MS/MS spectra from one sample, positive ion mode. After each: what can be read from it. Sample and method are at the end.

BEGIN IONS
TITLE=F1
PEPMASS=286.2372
59.062 5
88.113 6
121.102 3
133.103 3
135.117 5 C10H15+
141.129 6
147.118 3
155.142 5 C10H19O+
191.176 4
205.195 7 C15H25+ (CH7NO3 lost)
215.177 7
223.208 5
233.190 13 C16H25O+ (2 H2O + NH3 lost)
251.168 6
251.198 57
251.231 3
251.968 5
269.143 4
269.172 6
269.210 100 C16H29O3+ (NH3 lost)
269.247 8
286.234 42 precursor
END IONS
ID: Best ion formula, uncertain: C16H32NO3+. Another ion of the same compound would help confirm this. Eluted at 6.6 min.

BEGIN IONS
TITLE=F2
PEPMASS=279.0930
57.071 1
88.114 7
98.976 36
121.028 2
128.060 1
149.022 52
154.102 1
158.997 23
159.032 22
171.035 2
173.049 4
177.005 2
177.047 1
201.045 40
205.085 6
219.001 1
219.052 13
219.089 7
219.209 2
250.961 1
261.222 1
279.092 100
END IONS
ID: The ion is C18H16OP+. Much of the strong signal is not assigned to this ion. Eluted at 6.7 min.

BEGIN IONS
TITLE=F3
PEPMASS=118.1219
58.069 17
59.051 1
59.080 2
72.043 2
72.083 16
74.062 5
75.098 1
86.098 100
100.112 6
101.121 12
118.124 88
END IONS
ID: Best ion formula, uncertain: C6H16NO+. This spectrum alone may not be enough to confirm it. Much of the strong signal is not assigned to this ion. Eluted at 6.7 min.

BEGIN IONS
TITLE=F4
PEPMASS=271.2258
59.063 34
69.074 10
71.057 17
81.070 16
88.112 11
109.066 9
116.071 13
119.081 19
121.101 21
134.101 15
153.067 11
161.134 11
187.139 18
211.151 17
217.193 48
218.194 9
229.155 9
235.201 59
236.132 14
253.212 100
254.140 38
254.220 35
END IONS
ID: Fragments with one fitting formula: 81.070 C6H9+. Eluted at 6.7 min.

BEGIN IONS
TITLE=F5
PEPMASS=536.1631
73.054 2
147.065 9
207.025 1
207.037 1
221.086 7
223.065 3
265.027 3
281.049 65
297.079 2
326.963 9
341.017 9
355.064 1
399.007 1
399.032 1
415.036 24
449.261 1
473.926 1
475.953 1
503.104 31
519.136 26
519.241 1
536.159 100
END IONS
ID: Reads as siloxane background ion. Eluted at 6.9 min.

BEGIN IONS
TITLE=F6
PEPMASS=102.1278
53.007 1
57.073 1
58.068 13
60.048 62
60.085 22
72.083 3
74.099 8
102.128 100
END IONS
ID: Best ion formula, uncertain: C6H16N+. Eluted at 6.9 min.

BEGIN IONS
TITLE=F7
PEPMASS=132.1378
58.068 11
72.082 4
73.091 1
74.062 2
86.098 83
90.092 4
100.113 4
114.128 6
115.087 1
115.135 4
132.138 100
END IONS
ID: Best ion formula, uncertain: C7H18NO+. This spectrum alone may not be enough to confirm it. Eluted at 6.9 min.

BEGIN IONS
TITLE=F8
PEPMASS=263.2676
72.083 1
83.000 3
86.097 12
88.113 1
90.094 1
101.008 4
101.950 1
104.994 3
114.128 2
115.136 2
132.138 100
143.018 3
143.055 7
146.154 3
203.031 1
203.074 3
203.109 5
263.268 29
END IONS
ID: The ion at 132.138 would be the monomer if this is a proton-bound dimer. Fragments with one fitting formula: 132.138 C7H18NO+. Eluted at 6.9 min.

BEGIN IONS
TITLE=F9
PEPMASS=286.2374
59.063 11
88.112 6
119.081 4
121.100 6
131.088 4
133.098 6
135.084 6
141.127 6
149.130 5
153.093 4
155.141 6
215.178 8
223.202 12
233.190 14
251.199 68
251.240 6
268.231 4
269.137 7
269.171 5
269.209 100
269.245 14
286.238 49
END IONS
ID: Formula candidates: C16H32NO3+ 0.94. If right, neutral C16H31NO3, [M+H]+. Assuming C16H32NO3+: assigned ions: 269.209 C16H29O3+, 251.199 C16H27O2+, 233.190 C16H25O+, 215.178 C16H23+, 141.127 C9H17O+, 121.100 C9H13+, 88.112 C5H14N+. Eluted at 6.9 min.

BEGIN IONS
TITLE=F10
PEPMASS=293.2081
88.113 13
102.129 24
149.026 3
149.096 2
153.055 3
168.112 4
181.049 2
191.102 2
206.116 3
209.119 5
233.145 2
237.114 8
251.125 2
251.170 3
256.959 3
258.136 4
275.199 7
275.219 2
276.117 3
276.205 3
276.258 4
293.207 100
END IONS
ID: Neutral losses: H2O to 275.199. Eluted at 7.0 min.

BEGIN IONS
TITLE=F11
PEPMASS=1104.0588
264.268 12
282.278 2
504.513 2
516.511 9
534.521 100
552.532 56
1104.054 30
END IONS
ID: Best ion formula, uncertain: C70H139N2O6+. Much of the strong signal is not assigned to this ion. Eluted at 7.1 min.

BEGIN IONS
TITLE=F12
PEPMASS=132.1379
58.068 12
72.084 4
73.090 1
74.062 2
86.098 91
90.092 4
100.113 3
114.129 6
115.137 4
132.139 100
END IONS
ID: The ion is C7H18NO+. This scan alone may not settle the call. Much of the strong signal is not assigned to this ion. Eluted at 7.4 min.

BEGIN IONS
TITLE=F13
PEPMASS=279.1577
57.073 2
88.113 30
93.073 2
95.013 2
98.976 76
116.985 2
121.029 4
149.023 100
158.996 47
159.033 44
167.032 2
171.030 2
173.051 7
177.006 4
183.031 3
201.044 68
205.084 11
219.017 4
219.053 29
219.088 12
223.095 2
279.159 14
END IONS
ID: Probably not a sample metabolite as such: calcium adduct ion, CaC10H27N2O4+. Eluted at 7.4 min.

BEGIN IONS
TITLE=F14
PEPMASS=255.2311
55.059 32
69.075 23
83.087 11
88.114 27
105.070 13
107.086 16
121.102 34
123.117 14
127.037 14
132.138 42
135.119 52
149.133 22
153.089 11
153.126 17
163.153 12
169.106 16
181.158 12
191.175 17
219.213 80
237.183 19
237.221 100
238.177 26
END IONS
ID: Neutral losses: H2O to 237.221. Fragments with one fitting formula: 123.117 C9H15+. Eluted at 7.5 min.

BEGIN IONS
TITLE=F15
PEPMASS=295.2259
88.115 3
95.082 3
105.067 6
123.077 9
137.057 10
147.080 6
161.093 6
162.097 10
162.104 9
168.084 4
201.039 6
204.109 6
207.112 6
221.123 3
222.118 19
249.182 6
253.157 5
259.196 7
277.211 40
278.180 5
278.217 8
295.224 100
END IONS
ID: Best ion formula, uncertain: C18H31O3+. Eluted at 7.5 min.

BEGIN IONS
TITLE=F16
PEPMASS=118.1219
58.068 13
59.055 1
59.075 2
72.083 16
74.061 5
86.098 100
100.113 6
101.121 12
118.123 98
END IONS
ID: Best ion formula, uncertain: C6H16NO+. This spectrum alone may not be enough to confirm it. Eluted at 7.5 min.

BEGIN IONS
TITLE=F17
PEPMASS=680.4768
439.200 4
495.263 17 C30H40O4P+
551.325 23 C34H48O4P+
607.388 36 C38H56O4P+ (C4H11N lost)
663.449 100 C42H64O4P+ (NH3 lost)
680.477 15 precursor
END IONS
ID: [M+NH4]+ of C42H63O4P; probably Tris(2,4-di-tert-butylphenyl)phosphate, CC(C)(C)c1ccc(OP(=O)(Oc2ccc(C(C)(C)C)cc2C(C)(C)C)Oc2ccc(C(C)(C)C)cc2C(C)(C)C)c(C(C)(C)C)c1 or a near isomer. Likely class: Organic phosphoric acids and derivatives. Eluted at 7.5 min.
Possible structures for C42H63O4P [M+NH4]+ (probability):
- Tris(2,4-di-tert-butylphenyl)phosphate, CC(C)(C)c1ccc(OP(=O)(Oc2ccc(C(C)(C)C)cc2C(C)(C)C)Oc2ccc(C(C)(C)C)cc2C(C)(C)C)c(C(C)(C)C)c1 0.45
- tris(3,5-ditert-butylphenyl) phosphate, CC(C)(C)c1cc(OP(=O)(Oc2cc(C(C)(C)C)cc(C(C)(C)C)c2)Oc2cc(C(C)(C)C)cc(C(C)(C)C)c2)cc(C(C)(C)C)c1 0.04
- none of these 0.51

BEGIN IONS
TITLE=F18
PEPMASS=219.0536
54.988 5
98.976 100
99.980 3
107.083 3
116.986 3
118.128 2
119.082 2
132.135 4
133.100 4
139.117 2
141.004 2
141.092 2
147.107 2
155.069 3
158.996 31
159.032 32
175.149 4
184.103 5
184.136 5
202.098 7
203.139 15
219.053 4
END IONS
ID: Reads as metal adduct ion. Eluted at 7.6 min.

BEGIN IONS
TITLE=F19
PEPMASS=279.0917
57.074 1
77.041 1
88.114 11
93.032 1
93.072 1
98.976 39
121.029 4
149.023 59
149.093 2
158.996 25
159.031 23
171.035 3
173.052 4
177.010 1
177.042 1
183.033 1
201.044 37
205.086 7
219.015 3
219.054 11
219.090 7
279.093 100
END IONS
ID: The ion is C18H16OP+. Much of the strong signal is not assigned to this ion. Eluted at 7.6 min.

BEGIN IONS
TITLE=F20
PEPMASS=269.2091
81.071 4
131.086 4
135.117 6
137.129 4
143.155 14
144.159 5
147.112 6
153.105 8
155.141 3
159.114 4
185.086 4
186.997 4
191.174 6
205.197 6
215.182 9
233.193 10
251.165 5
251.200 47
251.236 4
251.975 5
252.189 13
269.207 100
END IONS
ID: Neutral losses: H2O to 251.200. Formula candidates: C16H29O3+ 0.57. If right, neutral C16H28O3, [M+H]+. Assuming C16H29O3+: assigned ions: 251.200 C16H27O2+, 135.117 C10H15+, 131.086 C10H11+. Eluted at 7.6 min.

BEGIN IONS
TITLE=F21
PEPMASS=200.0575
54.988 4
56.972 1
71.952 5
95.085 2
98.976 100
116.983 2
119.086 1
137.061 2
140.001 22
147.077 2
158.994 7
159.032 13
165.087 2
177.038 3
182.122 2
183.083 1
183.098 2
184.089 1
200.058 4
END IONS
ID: Probably not a sample metabolite as such: calcium adduct ion, CaC7H14NO3+. Eluted at 7.7 min.

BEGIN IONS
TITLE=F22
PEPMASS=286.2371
59.065 5
71.088 5
79.055 5 C6H7+
93.073 5
119.082 5
123.116 7 C9H15+
131.084 8
141.127 8 C9H17O+
149.133 5
155.142 5
199.140 6
205.194 7 C15H25+ (CH7NO3 lost)
215.176 9
223.204 12 C15H27O+ (CH5NO2 lost)
233.186 11
251.161 5
251.198 64
251.965 5
269.095 5
269.209 100 C16H29O3+ (NH3 lost)
269.242 10
286.238 49 precursor
END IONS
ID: Best ion formula, uncertain: C16H32NO3+. Another ion of the same compound would help confirm this. Eluted at 7.7 min.

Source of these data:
Sample metadata: run type: standard; material: standard lipid mix
Data set: Metabolomics Workbench ST000819 - GNPS - Looking for changes in lipid levels with knock out of ACADM (shACADM) (part II)
Keywords: Metabolomics Workbench, ST000819, MS analysis
